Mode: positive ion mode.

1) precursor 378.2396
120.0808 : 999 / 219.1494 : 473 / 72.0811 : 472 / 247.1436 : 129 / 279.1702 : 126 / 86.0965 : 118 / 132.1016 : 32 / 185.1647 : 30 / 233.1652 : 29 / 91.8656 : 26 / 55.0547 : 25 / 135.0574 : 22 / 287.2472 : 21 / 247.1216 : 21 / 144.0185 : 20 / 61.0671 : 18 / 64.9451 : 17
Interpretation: Tentatively Phe-Leu-Val, CC(C)CC(NC(=O)C(N)Cc1ccccc1)C(=O)NC(C(=O)O)C(C)C or a related isomer (C20H31N3O4, [M+H]+). It comes off at 3.1 min.
Fragment ions: 72.0811 C4H10N+; 86.0965 C5H12N+; 120.0808 C8H10N+; 219.1494 C13H19N2O+; 247.1436 C14H19N2O2+; 279.1702 C15H23N2O3+ (C5H9NO lost)

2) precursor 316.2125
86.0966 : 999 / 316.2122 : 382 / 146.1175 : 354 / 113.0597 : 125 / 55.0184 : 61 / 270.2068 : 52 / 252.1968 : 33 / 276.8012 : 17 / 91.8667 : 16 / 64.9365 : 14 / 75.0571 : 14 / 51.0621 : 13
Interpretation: Ion C16H30NO5+, likely [M+H]+ of C16H29NO5; structure open. A better scan would help confirm this. It comes off at 3.2 min.
Ranked candidates for C16H29NO5 [M+H]+: CC(C)CC(NC(=O)CCCCCCCCC(=O)O)C(=O)O (in silico) (8%); CCC(C)C(NC(=O)CCCCCCCCC(=O)O)C(=O)O (in silico) (4%); other (88%)
Fragment ions: 55.0184 C3H3O+; 86.0966 C5H12N+; 113.0597 C6H9O2+; 146.1175 C7H16NO2+; 270.2068 C15H28NO3+ (CH2O2 lost); 316.2122 precursor

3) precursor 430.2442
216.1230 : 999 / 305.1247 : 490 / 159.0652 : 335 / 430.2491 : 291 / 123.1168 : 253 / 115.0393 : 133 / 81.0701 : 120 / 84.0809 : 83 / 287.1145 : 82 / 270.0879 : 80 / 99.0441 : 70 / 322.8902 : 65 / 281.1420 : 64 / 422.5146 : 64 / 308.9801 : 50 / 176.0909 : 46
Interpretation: Likely COC(=O)CCC(=O)OCCN1C(C)(C)CC(OC(=O)CCC(=O)OC)CC1(C)C (C21H35NO8, [M+H]+). A better scan would help confirm this. It comes off at 3.2 min.
Ranked candidates for C21H35NO8 [M+H]+: COC(=O)CCC(=O)OCCN1C(C)(C)CC(OC(=O)CCC(=O)OC)CC1(C)C (72%); other (28%)
Fragment ions: 81.0701 C6H9+; 84.0809 C5H10N+ tetrahydropyridinium (piperidine type); 99.0441 C5H7O2+; 115.0393 C5H7O3+ (piece *C(=O)CCC(=O)OC); 123.1168 C9H15+; 159.0652 C7H11O4+ (piece *CCOC(=O)CCC(=O)OC); 176.0909 C7H14NO4+; 216.1230 C10H18NO4+

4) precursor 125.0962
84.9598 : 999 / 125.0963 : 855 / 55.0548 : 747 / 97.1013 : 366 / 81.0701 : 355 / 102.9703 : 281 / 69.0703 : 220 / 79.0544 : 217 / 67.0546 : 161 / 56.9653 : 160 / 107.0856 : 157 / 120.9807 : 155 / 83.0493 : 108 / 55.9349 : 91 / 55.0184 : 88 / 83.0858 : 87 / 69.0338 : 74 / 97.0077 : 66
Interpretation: Ion C8H13O+, likely [M+H]+ of C8H12O; structure open. It comes off at 3.3 min.
Fragment ions: 55.0184 C3H3O+ (C5H10 lost); 55.0548 C4H7+ (C4H6O lost); 67.0546 C5H7+ (C3H6O lost); 69.0338 C4H5O+ (C4H8 lost); 69.0703 C5H9+ (C3H4O lost); 79.0544 C6H7+ (C2H6O lost); 81.0701 C6H9+ (C2H4O lost); 83.0493 C5H7O+ (C3H6 lost); 83.0858 C6H11+ (C2H2O lost); 97.1013 C7H13+ (CO lost); 107.0856 C8H11+ (H2O lost); 125.0963 precursor

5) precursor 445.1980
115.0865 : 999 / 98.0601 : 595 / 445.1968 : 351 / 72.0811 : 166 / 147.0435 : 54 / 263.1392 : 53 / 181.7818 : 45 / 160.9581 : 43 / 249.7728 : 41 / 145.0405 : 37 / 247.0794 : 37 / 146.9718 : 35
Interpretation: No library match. No formula scored well. Low-mass fragments fit 115.0865 C5H11N2O+, 98.0601 C5H8NO+, 72.0811 C4H10N+. It comes off at 3.3 min.

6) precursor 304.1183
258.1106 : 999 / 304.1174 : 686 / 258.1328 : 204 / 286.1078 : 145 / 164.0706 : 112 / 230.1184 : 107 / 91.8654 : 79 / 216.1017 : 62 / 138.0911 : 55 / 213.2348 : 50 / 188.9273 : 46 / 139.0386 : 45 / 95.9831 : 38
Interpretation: The ion is C16H18NO5+. A better scan would help confirm this. It comes off at 3.4 min.

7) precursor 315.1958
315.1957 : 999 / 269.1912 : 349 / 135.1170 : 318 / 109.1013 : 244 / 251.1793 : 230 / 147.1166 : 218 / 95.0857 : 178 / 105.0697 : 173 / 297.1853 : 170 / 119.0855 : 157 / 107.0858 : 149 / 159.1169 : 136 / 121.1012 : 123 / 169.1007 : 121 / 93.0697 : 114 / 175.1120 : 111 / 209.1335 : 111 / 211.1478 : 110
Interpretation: The ion is C20H27O3+. It comes off at 3.4 min.
Ranked candidates: 7beta,12alpha-Dihydroxykaurenolide, C=C1CC23CC1C(O)CC2C1(C)CCCC2(C)C(=O)OC(C21)C3O as [M+H-H2O]+ (7%); 7beta,18-Dihydroxykaurenolide, C=C1CC23CC1CCC2C1(C)CCCC2(CO)C(=O)OC(C21)C3O as [M+H-H2O]+ (5%); C=C1CC23CC1CCC2C1(C)CCCC2(C)C(=O)OC(C3=O)C21 as [M+H]+ (3%); other (85%)
Fragment ions: 93.0697 C7H9+; 95.0857 C7H11+; 105.0697 C8H9+; 107.0858 C8H11+; 109.1013 C8H13+; 119.0855 C9H11+; 121.1012 C9H13+; 135.1170 C10H15+; 147.1166 C11H15+; 159.1169 C12H15+; 169.1007 C13H13+; 175.1120 C12H15O+; 209.1335 C16H17+; 211.1478 C16H19+; 251.1793 C19H23+ (CH2O2 + H2O lost); 297.1853 C20H25O2+ (H2O lost); 315.1957 precursor

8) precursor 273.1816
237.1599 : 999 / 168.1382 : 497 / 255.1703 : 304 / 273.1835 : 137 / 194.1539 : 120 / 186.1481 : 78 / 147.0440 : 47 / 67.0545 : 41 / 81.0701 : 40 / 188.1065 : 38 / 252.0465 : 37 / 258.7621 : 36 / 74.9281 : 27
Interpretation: Ion C13H25N2O4+, likely [M+H]+ of C13H24N2O4; structure open. Class: Fatty Acyls. It comes off at 3.5 min.
Fragment ions: 67.0545 C5H7+; 81.0701 C6H9+; 147.0440 C9H7O2+; 168.1382 C10H18NO+; 186.1481 C10H20NO2+ (C3H5NO2 lost); 194.1539 C12H20NO+ (CH5NO3 lost); 237.1599 C13H21N2O2+ (2 H2O lost); 255.1703 C13H23N2O3+ (H2O lost); 273.1835 precursor

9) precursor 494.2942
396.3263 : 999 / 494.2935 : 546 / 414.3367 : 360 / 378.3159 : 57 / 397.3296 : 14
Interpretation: Ion C27H44NO5S+, likely [M+H]+ of C27H43NO5S; structure open. A better scan would help confirm this. It comes off at 3.5 min.
Fragment ions: 396.3263 C27H42NO+ (H2O4S lost); 414.3367 C27H44NO2+ (SO3 lost); 494.2935 precursor

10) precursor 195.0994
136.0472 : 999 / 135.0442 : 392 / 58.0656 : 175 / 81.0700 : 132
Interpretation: Tentative composition C9H16NaO3+. This ion alone may not settle the call. It comes off at 3.5 min.

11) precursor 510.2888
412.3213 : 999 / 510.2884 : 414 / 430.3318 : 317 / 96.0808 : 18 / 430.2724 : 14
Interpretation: Tentative composition C27H44NO6S+. Class: Steroids and steroid derivatives. It comes off at 3.6 min.
Fragment ions: 412.3213 C27H42NO2+ (H2O4S lost); 430.3318 C27H44NO3+ (SO3 lost); 510.2884 precursor

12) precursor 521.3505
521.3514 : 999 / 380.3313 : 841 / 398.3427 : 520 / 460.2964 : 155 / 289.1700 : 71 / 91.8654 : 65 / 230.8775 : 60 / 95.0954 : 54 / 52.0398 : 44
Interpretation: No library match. Candidate ion formulas, none certain: C29H50N2O4P+ 0.09. Precursor loses C2H8NO4P to 380.3313. It comes off at 3.6 min.

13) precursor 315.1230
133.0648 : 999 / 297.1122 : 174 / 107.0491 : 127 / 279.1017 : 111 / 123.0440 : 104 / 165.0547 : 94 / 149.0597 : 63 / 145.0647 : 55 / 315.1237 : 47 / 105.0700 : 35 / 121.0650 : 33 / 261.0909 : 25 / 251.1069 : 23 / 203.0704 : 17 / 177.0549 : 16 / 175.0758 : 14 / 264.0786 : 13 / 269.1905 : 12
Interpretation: Tentatively 6-Hydroxyenterolactone, O=C1OCC(Cc2cccc(O)c2)C1Cc1cc(O)ccc1O or a related isomer (C18H18O5, [M+H]+). It comes off at 3.7 min.
Ranked candidates for C18H18O5 [M+H]+: 5-Hydroxyenterolactone, O=C1OCC(Cc2cccc(O)c2)C1Cc1cc(O)cc(O)c1 (26%); 4'-Hydroxyenterolactone, O=C1OCC(Cc2ccc(O)c(O)c2)C1Cc1cccc(O)c1 (10%); 4-Hydroxyenterolactone, O=C1OCC(Cc2cccc(O)c2)C1Cc1ccc(O)c(O)c1 (8%); 6'-Hydroxyenterolactone, O=C1OCC(Cc2cc(O)ccc2O)C1Cc1cccc(O)c1 (4%); 6-Hydroxyenterolactone, O=C1OCC(Cc2cccc(O)c2)C1Cc1cc(O)ccc1O (4%); other (48%)
Fragment ions: 107.0491 C7H7O+; 123.0440 C7H7O2+; 133.0648 C9H9O+; 145.0647 C10H9O+; 149.0597 C9H9O2+; 165.0547 C9H9O3+; 279.1017 C18H15O3+ (2 H2O lost); 297.1122 C18H17O4+ (H2O lost); 315.1237 precursor

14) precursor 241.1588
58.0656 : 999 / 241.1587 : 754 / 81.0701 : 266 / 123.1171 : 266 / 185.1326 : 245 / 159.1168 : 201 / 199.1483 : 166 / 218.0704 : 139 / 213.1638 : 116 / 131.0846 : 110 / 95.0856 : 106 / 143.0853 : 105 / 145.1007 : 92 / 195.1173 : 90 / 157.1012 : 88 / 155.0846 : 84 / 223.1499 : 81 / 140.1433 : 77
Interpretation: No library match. No formula scored well. Precursor loses CO to 213.1638, C2H2O to 199.1483. Low-mass fragments fit 159.1168 C12H15+, 157.1012 C12H13+, 145.1007 C11H13+, 143.0853 C11H11+, 123.1171 C9H15+, 95.0856 C7H11+, 81.0701 C6H9+. It comes off at 3.8 min.

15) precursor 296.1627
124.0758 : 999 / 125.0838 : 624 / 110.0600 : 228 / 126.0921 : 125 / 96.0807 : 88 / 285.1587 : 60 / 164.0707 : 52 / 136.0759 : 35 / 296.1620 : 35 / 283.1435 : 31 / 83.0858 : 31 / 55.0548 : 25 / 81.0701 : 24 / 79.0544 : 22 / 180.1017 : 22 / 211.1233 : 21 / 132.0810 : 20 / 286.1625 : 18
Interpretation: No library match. Candidate ion formulas, none certain: C12H27NO5P+ 0.31. Low-mass fragments fit 124.0758 C7H10NO+, 110.0600 C6H8NO+, 96.0807 C6H10N+. It comes off at 3.9 min.

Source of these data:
Source given for the study: environmental samples
Acquired on: Q Exactive
Study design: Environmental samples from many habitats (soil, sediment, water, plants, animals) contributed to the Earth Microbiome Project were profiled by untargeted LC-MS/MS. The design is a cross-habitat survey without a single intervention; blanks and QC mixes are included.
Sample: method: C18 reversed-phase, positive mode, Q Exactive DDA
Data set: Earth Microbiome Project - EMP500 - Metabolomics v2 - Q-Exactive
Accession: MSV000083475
